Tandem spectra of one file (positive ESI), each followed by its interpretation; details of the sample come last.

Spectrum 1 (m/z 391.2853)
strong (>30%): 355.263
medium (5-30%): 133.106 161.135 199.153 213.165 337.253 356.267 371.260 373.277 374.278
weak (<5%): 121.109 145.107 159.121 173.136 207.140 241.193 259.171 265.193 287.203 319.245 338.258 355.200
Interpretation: Composition C24H39O4+; not identified further. A better scan would help confirm this. (p = 0.98). RT 236 s.

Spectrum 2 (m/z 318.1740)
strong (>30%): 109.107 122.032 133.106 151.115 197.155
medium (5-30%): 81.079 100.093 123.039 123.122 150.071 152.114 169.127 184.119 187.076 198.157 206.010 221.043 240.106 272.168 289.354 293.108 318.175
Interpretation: Best ion formula, uncertain: C15H28NO4S+. Some main peaks are unassigned, so the spectrum may be mixed. RT 236 s.

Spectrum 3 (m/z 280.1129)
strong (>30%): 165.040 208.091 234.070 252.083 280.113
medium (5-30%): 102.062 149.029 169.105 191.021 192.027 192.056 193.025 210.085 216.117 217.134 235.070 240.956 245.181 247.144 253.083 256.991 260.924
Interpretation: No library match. No confident formula. Mass differences fit C2H6O to 234.070. RT 234 s.

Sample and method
Organism or sample type: Homo sapiens
Acquired on: impact
This injection: material: feces; method: C18 reverse phase, ESI positive, Maxis Impact HD; time: day 24; clinical group: healthy; extract: ethanol-water (9:1)
Project: Malawi Legume Study
Tags: Stool, metabolomics
